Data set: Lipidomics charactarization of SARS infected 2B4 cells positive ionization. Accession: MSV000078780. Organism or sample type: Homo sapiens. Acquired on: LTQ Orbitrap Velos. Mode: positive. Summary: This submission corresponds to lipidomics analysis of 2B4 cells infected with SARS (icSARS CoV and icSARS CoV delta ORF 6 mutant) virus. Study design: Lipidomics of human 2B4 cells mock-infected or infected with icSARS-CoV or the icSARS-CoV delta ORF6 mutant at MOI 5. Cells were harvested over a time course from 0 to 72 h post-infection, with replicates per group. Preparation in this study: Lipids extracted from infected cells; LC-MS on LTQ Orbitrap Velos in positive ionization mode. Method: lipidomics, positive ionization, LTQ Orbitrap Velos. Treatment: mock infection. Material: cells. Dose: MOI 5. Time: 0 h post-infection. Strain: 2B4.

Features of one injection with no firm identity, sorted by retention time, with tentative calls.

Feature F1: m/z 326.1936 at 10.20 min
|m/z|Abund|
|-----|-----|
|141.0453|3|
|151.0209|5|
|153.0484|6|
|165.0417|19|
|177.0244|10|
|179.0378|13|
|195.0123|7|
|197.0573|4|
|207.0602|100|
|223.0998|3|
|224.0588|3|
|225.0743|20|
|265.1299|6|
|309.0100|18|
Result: Ion formula C17H28NO5+; adduct and structure open. This scan alone may not settle the call. Much of the strong signal is not assigned to this ion.

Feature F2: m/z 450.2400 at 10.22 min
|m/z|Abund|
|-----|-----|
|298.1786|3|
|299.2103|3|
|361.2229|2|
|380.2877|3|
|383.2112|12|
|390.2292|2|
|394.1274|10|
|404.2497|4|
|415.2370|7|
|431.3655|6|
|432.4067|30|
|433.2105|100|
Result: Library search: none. Tentative formulas, best first: C23H36N3O4S+ 0.28.

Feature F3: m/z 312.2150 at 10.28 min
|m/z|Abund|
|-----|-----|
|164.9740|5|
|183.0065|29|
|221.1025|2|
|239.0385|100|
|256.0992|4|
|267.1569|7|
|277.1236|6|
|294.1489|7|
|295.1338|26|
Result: Ion formula C17H30NO4+; adduct and structure open. This scan alone may not settle the call. Much of the strong signal is not assigned to this ion.

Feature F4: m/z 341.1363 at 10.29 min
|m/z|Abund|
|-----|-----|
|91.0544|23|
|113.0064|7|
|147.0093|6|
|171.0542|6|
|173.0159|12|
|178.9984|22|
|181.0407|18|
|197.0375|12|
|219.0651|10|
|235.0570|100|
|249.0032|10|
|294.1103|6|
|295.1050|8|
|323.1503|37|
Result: Ion formula probably C20H21O5+. This scan alone may not settle the call. Much of the strong signal is not assigned to this ion.

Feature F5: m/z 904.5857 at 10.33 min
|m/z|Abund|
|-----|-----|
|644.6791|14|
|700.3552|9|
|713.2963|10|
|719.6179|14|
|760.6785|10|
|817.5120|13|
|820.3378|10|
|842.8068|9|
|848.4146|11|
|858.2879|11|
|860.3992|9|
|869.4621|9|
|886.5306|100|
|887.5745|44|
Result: Ion formula probably C47H87NO13P+. This scan alone may not settle the call. Much of the strong signal is not assigned to this ion.

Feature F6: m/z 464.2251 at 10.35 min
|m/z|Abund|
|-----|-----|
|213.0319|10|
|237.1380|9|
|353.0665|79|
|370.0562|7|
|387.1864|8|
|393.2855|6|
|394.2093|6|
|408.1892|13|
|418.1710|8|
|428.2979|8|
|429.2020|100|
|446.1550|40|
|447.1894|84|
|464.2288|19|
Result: Ion formula probably C24H34NO8+. Another ion of the same compound would help confirm this. Much of the strong signal is not assigned to this ion.

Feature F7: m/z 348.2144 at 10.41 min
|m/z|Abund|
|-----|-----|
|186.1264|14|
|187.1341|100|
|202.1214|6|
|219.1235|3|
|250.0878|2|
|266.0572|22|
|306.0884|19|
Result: Ion formula probably C20H30NO4+. This scan alone may not settle the call.
Fragment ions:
186.1264: C13H16N+ (C7H14O4 lost)
187.1341: C13H17N+•
202.1214: C13H16NO+ (C7H14O3 lost)

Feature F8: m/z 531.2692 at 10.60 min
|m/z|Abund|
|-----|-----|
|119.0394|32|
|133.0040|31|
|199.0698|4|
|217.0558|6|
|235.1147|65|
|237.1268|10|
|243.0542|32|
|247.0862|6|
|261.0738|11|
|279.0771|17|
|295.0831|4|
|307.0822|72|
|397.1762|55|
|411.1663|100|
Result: Ion formula probably C33H39O6+. Another ion of the same compound would help confirm this. Much of the strong signal is not assigned to this ion.

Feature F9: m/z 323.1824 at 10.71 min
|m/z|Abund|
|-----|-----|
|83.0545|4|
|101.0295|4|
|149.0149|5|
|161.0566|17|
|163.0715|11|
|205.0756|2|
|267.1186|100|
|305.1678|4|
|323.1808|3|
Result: Ion formula probably C18H27O5+. This scan alone may not settle the call. Much of the strong signal is not assigned to this ion.

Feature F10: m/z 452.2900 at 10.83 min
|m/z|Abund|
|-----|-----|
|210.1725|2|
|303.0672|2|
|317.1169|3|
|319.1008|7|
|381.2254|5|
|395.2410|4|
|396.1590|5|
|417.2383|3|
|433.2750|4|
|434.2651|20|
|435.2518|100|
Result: Ion formula probably C27H38N3O3+. This scan alone may not settle the call.

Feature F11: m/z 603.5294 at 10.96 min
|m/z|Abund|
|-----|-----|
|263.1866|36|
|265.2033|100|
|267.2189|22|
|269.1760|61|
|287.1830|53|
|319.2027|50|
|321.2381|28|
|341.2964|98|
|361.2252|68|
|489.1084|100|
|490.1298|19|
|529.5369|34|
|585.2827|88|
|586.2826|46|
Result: Ion formula C39H71O4+; adduct and structure open. This scan alone may not settle the call. Much of the strong signal is not assigned to this ion.

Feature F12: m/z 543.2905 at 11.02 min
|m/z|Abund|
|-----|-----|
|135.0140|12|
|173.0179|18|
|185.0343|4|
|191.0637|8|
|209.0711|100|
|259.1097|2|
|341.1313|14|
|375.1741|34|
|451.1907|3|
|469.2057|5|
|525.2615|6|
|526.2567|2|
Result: Ion formula probably C31H43O8+. This scan alone may not settle the call. Much of the strong signal is not assigned to this ion.

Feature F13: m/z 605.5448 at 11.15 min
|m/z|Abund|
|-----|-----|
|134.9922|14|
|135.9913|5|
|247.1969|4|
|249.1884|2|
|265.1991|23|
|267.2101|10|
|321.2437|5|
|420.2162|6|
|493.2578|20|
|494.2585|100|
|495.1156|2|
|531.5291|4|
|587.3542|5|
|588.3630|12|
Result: Ion formula probably C39H73O4+. This scan alone may not settle the call. Much of the strong signal is not assigned to this ion.

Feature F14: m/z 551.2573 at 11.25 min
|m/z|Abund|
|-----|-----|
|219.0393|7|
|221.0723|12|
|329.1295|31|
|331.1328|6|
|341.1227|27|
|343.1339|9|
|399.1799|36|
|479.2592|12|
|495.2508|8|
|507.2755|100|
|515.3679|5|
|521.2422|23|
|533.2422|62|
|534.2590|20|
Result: Ion formula probably C30H40NaO8+.

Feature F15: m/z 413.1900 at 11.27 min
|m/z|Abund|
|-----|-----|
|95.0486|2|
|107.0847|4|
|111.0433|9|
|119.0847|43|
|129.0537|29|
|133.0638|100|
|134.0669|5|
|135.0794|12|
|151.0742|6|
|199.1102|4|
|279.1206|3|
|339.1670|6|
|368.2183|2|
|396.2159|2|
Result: Ion formula probably C22H30NaO6+. This scan alone may not settle the call.
Fragment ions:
111.0433: C6H7O2+
119.0847: C9H11+
129.0537: C6H9O3+
133.0638: C9H9O+
135.0794: C9H11O+
151.0742: C9H11O2+

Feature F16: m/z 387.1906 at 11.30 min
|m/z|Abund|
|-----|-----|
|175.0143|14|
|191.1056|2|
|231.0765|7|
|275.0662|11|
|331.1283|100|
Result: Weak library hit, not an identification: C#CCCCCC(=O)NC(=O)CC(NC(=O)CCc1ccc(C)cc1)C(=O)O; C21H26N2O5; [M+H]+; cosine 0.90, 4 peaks. Tentative formulas, best first: C19H32O6P+ 0.53; C24H28NaO3+ 0.08. Top candidate: [M+H]+ of C19H31O6P. Assuming C19H32O6P+: main product ions: 331.1283 C15H24O6P+, 275.0662 C11H16O6P+, 231.0765 C10H16O4P+, 175.0143 C6H8O4P+. Mass differences fit C4H8 to 331.1283.

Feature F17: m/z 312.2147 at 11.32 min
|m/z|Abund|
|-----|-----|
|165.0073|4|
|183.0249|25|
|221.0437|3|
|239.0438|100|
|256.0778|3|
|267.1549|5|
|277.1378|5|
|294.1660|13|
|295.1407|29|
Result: Ion formula C17H30NO4+; adduct and structure open. This scan alone may not settle the call. Much of the strong signal is not assigned to this ion.

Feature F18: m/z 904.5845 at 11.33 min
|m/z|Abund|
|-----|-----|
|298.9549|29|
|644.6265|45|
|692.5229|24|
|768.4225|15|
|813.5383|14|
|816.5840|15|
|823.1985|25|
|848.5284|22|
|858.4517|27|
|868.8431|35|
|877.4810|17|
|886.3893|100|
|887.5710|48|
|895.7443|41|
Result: Ion formula probably C47H87NO13P+. This scan alone may not settle the call.

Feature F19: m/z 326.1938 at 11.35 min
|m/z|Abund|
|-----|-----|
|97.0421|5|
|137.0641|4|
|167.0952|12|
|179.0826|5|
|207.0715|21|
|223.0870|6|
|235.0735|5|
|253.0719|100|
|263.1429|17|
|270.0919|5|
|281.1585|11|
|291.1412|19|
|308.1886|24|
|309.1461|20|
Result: Ion formula C17H28NO5+; adduct and structure open. This scan alone may not settle the call. Much of the strong signal is not assigned to this ion.

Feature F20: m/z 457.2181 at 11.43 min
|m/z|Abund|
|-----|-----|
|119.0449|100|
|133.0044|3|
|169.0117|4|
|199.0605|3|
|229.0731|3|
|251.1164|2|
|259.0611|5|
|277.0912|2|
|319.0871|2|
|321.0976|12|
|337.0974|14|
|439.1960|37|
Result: Ion formula probably C26H33O7+. Another ion of the same compound would help confirm this. Much of the strong signal is not assigned to this ion.

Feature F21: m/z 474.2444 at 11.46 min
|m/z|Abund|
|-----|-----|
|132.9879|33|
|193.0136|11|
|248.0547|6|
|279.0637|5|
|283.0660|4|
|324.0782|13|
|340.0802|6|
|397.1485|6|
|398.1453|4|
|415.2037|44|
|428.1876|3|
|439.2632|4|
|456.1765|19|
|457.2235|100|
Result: Ion formula probably C26H36NO7+. This scan alone may not settle the call.

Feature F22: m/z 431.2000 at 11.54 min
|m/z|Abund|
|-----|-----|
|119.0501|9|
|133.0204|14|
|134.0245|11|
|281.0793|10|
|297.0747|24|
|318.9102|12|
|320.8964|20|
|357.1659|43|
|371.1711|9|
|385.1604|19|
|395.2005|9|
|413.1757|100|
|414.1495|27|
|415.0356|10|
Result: Ion formula probably C22H32NaO7+. This scan alone may not settle the call. Much of the strong signal is not assigned to this ion.

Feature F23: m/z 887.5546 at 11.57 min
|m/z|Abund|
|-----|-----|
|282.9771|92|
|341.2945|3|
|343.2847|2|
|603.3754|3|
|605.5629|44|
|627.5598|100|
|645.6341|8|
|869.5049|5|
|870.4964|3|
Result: Ion C47H84O13P+, likely [M+H]+ of C47H83O13P; structure open. This scan alone may not settle the call.
Fragment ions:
605.5629: C43H73O+

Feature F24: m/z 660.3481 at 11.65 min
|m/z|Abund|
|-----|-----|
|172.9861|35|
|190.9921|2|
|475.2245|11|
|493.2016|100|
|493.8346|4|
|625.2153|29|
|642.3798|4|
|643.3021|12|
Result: Ion formula C39H50NO8+; adduct and structure open. This scan alone may not settle the call. Much of the strong signal is not assigned to this ion.

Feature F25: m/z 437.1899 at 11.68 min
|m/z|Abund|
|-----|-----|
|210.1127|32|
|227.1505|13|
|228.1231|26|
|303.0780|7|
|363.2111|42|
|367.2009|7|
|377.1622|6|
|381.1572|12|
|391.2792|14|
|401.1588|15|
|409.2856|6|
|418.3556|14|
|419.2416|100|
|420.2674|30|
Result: Ion formula probably C24H30NaO6+. This scan alone may not settle the call. Much of the strong signal is not assigned to this ion.

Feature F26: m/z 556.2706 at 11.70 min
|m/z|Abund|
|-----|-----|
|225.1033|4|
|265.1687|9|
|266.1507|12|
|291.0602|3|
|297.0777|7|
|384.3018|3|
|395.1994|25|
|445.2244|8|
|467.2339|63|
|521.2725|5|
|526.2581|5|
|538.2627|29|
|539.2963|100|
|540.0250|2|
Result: Ion formula probably C27H42NO11+. This scan alone may not settle the call. Much of the strong signal is not assigned to this ion.

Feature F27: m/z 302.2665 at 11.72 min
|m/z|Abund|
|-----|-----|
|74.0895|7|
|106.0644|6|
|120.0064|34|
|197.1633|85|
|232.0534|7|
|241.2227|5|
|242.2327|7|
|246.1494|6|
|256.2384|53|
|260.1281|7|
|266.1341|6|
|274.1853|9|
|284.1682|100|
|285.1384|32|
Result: Ion formula probably C17H36NO3+. This scan alone may not settle the call. Much of the strong signal is not assigned to this ion.

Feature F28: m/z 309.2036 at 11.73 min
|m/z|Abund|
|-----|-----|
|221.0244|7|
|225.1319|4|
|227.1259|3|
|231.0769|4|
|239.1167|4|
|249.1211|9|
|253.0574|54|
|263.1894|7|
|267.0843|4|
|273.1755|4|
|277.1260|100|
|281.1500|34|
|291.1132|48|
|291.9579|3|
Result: Ion formula C18H29O4+; adduct and structure open. This scan alone may not settle the call. Much of the strong signal is not assigned to this ion.

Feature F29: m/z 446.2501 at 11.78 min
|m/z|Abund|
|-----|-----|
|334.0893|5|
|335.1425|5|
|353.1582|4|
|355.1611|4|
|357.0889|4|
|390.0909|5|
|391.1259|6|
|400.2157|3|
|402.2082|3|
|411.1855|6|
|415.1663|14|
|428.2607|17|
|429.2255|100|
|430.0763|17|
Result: Ion C25H36NO6+, likely [M+NH4]+ of C25H32O6; structure open. This scan alone may not settle the call.
Fragment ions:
429.2255: C25H33O6+ (NH3 lost)
